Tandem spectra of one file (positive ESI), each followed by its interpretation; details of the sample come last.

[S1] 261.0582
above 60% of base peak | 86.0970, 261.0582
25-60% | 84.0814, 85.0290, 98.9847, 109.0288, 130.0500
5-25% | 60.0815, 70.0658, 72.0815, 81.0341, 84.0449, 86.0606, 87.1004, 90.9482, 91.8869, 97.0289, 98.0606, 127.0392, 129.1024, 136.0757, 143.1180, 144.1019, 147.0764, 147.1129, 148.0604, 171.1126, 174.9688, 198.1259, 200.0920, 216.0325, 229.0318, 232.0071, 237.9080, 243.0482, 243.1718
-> Fragments with one fitting formula: 130.0500 C5H8NO3+, 109.0288 C6H5O2+, 98.0606 C5H8NO+, 97.0289 C5H5O2+, 86.0606 C4H8NO+, 85.0290 C4H5O2+, 84.0449 C4H6NO+, 81.0341 C5H5O+. Retention time: 0.4 min.

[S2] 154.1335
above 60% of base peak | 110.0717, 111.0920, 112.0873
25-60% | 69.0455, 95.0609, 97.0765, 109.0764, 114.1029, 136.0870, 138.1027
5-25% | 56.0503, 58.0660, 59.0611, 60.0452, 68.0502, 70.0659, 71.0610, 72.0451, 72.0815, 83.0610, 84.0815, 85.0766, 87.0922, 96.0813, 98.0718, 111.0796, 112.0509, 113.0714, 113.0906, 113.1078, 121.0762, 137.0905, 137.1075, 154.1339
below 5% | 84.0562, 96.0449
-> C8H16N3+; most likely C8H15N3 as [M+H]+. No structure assigned. Retention time: 7.8 min.
Peaks:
154.1339: precursor
138.1027: C7H12N3+ (loss of CH4)
137.1075: C8H13N2+ (loss of NH3)
114.1029: C5H12N3+ (loss of C3H4)
113.1078: C6H13N2+ (loss of C2H3N)
112.0873: C5H10N3+ (loss of C3H6)
111.0920: C6H11N2+ (loss of C2H5N)
110.0717: C5H8N3+ (loss of C3H8)
109.0764: C6H9N2+ (loss of C2H7N)
98.0718: C4H8N3+ (loss of C4H8)
97.0765: C5H9N2+ (loss of C3H7N)
96.0813: C6H10N+ (loss of C2H6N2)
95.0609: C5H7N2+ (loss of C3H9N)
87.0922: C4H11N2+ (loss of C4H5N)
85.0766: C4H9N2+ (loss of C4H7N)
84.0815: C5H10N+ (loss of C3H6N2)
84.0562: C3H6N3+ (loss of C5H10)
83.0610: C4H7N2+ (loss of C4H9N)
72.0815: C4H10N+ (loss of C4H6N2)
71.0610: C3H7N2+ (loss of C5H9N)
70.0659: C4H8N+ (loss of C4H8N2)
69.0455: C3H5N2+ (loss of C5H11N)
68.0502: C4H6N+ (loss of C4H10N2)
59.0611: C2H7N2+ (loss of C6H9N)
58.0660: C3H8N+ (loss of C5H8N2)
56.0503: C3H6N+ (loss of C5H10N2)

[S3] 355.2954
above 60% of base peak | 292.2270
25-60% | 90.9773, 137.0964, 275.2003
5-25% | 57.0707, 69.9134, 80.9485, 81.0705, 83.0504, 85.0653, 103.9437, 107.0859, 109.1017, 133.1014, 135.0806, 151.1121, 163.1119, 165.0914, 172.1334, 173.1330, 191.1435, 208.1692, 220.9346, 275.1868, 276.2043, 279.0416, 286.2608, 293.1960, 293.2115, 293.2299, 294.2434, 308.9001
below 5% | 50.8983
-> Best ion formula, uncertain: C20H39N2O3+. Another ion of the same compound would help confirm this. Retention time: 4.4 min.

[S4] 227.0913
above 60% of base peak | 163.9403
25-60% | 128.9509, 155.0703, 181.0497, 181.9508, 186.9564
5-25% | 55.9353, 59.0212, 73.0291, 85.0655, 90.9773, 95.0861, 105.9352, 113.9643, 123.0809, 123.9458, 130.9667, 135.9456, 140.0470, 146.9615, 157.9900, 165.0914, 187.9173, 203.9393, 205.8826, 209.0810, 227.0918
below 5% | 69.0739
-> C11H15O5+; most likely C11H14O5 as [M+H]+. No structure assigned. Some main peaks are unassigned, so the spectrum may be mixed. Retention time: 1.4 min.

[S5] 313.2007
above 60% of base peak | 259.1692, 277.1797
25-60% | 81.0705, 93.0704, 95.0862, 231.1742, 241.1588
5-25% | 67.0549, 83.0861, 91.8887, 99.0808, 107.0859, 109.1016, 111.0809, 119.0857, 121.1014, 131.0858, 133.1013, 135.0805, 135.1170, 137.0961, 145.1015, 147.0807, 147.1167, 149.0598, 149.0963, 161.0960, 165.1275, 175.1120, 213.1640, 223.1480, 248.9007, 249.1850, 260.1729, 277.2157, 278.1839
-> C17H29O5+; most likely C17H28O5 as [M+H]+. No structure assigned. Retention time: 4.2 min.
Peaks:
277.1797: C17H25O3+ (loss of 2 H2O)
259.1692: C17H23O2+ (loss of 3 H2O)
249.1850: C16H25O2+ (loss of CH2O2 + H2O)
241.1588: C17H21O+ (loss of H8O4)
231.1742: C16H23O+ (loss of CH6O4)
223.1480: C17H19+ (loss of H10O5)
213.1640: C16H21+
165.1275: C11H17O+
161.0960: C11H13O+
149.0963: C10H13O+
149.0598: C9H9O2+
147.1167: C11H15+
147.0807: C10H11O+
145.1015: C11H13+
137.0961: C9H13O+
135.1170: C10H15+
135.0805: C9H11O+
133.1013: C10H13+
131.0858: C10H11+
121.1014: C9H13+
119.0857: C9H11+
111.0809: C7H11O+
109.1016: C8H13+
107.0859: C8H11+
99.0808: C6H11O+
95.0862: C7H11+
93.0704: C7H9+
83.0861: C6H11+
81.0705: C6H9+
67.0549: C5H7+

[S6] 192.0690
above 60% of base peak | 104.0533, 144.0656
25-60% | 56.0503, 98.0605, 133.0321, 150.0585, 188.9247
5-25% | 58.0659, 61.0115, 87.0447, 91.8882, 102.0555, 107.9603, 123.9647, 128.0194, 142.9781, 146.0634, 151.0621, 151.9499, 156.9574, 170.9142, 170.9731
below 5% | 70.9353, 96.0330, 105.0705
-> [M+H]+ of C7H13NO3S, probably N-acetyl-dl-methionine, CSCCC(NC(C)=O)C(=O)O. Retention time: 1.2 min.
Structure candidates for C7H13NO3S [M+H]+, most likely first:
88% N-acetyl-dl-methionine, CSCCC(NC(C)=O)C(=O)O
12% none of these
Peaks:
150.0585: C5H12NO2S+ (loss of C2H2O)
146.0634: C6H12NOS+ (loss of CH2O2)
144.0656: C6H10NO3+ (loss of CH4S)
133.0321: C5H9O2S+ (loss of C2H5NO)
104.0533: C4H10NS+ (loss of C3H4O3)
102.0555: C4H8NO2+ (loss of C3H6OS)
98.0605: C5H8NO+ (loss of C2H6O2S)
87.0447: C4H7O2+
61.0115: C2H5S+
58.0659: C3H8N+
56.0503: C3H6N+

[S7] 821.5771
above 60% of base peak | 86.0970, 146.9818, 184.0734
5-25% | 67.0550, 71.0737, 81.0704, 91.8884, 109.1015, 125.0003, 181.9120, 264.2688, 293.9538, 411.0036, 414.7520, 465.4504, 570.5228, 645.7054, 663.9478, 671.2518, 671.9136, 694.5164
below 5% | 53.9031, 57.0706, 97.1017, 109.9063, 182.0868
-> Best ion formula, uncertain: C44H83N2NaO8P+. Another ion of the same compound would help confirm this. Retention time: 7.0 min.
Peaks:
694.5164: C38H74NNaO6P+
570.5228: C36H69NNaO2+
264.2688: C18H34N+
146.9818: C2H5NaO4P+
109.1015: C8H13+
97.1017: C7H13+
86.0970: C5H12N+
81.0704: C6H9+
67.0550: C5H7+
57.0706: C4H9+

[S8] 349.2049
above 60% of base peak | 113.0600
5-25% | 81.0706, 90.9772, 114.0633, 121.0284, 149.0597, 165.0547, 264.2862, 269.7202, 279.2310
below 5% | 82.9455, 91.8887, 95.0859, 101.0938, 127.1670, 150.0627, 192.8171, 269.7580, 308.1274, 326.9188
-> Tentatively Tetraethylene glycol dimethacrylate, C=C(C)C(=O)OCCOCCOCCOCCOC(=O)C(=C)C (C16H26O7, [M+NH4]+). The selected precursor is its M+1 isotope peak. Retention time: 4.3 min.

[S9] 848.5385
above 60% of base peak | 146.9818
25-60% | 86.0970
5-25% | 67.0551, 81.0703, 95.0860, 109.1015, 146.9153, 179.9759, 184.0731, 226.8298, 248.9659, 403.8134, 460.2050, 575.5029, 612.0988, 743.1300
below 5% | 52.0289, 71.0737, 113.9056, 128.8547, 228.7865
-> Fragments with one fitting formula: 109.1015 C8H13+, 95.0860 C7H11+, 86.0970 C5H12N+, 81.0703 C6H9+. Retention time: 6.9 min.

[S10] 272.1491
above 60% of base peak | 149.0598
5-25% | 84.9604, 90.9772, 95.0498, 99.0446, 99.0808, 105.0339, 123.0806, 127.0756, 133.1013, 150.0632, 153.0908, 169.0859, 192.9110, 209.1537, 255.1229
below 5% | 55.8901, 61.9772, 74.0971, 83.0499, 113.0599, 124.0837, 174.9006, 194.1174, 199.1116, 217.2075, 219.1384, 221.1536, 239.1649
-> Tentatively 2-[2-(2-hydroxyethoxy)ethoxy]ethyl benzoate, O=C(OCCOCCOCCO)c1ccccc1 (C13H18O5, [M+NH4]+). Retention time: 3.3 min.
Structure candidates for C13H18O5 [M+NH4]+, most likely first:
51% 2-[2-(2-hydroxyethoxy)ethoxy]ethyl benzoate, O=C(OCCOCCOCCO)c1ccccc1
49% none of these
Peaks:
255.1229: C13H19O5+ (loss of NH3)
194.1174: C11H16NO2+ (loss of C2H6O3)
169.0859: C9H13O3+
153.0908: C9H13O2+
149.0598: C9H9O2+
133.1013: C10H13+
127.0756: C7H11O2+
123.0806: C8H11O+
113.0599: C6H9O2+
105.0339: C7H5O+
99.0808: C6H11O+
99.0446: C5H7O2+
95.0498: C6H7O+
83.0499: C5H7O+

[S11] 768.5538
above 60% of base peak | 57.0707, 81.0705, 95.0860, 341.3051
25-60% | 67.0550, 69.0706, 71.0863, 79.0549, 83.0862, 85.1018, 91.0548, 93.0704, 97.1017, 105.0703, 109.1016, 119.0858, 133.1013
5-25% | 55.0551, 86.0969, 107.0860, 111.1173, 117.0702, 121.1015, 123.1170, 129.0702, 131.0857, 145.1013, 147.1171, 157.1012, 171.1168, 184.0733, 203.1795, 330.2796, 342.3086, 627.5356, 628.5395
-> Ion formula C43H79NO8P+; adduct and structure open. Retention time: 7.2 min.
Peaks:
627.5356: C41H71O4+
330.2796: C22H36NO+
203.1795: C15H23+
184.0733: C5H15NO4P+
171.1168: C13H15+
157.1012: C12H13+
147.1171: C11H15+
145.1013: C11H13+
133.1013: C10H13+
131.0857: C10H11+
129.0702: C10H9+
123.1170: C9H15+
121.1015: C9H13+
119.0858: C9H11+
117.0702: C9H9+
111.1173: C8H15+
109.1016: C8H13+
107.0860: C8H11+
105.0703: C8H9+
97.1017: C7H13+
95.0860: C7H11+
93.0704: C7H9+
91.0548: C7H7+
86.0969: C5H12N+
85.1018: C6H13+
83.0862: C6H11+
81.0705: C6H9+
79.0549: C6H7+
71.0863: C5H11+
69.0706: C5H9+
67.0550: C5H7+
57.0707: C4H9+
55.0551: C4H7+

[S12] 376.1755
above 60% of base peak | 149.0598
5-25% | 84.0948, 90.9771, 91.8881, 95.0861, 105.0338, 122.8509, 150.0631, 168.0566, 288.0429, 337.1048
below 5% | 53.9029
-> [M+NH4]+ of C20H22O6, probably Triethylene glycol dibenzoate, O=C(OCCOCCOCCOC(=O)c1ccccc1)c1ccccc1. Retention time: 5.1 min.
Structure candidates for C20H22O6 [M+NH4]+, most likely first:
87% Triethylene glycol dibenzoate, O=C(OCCOCCOCCOC(=O)c1ccccc1)c1ccccc1
13% none of these
Peaks:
149.0598: C9H9O2+
105.0338: C7H5O+ benzoyl
95.0861: C7H11+

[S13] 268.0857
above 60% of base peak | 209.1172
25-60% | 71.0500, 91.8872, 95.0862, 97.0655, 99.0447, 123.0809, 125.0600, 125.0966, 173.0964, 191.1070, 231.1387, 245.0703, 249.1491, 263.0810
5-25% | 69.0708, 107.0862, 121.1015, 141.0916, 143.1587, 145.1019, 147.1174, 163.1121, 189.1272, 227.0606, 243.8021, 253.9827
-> Fragments with one fitting formula: 163.1121 C11H15O+, 141.0916 C8H13O2+, 125.0966 C8H13O+, 125.0600 C7H9O2+, 123.0809 C8H11O+, 121.1015 C9H13+, 107.0862 C8H11+, 99.0447 C5H7O2+, 97.0655 C6H9O+, 95.0862 C7H11+. Retention time: 3.1 min.

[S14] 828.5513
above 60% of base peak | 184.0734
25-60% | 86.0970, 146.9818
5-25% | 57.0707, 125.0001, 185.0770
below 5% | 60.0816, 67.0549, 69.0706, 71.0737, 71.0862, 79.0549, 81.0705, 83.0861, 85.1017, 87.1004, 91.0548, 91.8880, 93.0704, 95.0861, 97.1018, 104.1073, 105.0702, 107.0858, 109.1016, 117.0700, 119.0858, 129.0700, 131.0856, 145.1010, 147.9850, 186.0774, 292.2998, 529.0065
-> Probably PC 40:9, C48H78NO8P, as [M+H]+. Retention time: 8.3 min.
Peaks:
184.0734: C5H15NO4P+
125.0001: C2H6O4P+
95.0861: C7H11+
91.0548: C7H7+
86.0970: C5H12N+
81.0705: C6H9+
67.0549: C5H7+
57.0707: C4H9+

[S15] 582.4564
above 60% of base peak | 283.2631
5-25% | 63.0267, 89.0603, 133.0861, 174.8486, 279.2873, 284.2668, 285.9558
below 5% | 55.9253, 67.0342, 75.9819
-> Fragments with one fitting formula: 133.0861 C6H13O3+, 89.0603 C4H9O2+. Retention time: 6.9 min.

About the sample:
Source: Homo sapiens
Acquired on: Q Exactive
Study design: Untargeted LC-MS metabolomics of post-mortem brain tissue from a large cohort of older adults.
Material: brain tissue
Title: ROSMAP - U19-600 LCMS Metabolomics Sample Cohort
Keywords: brain
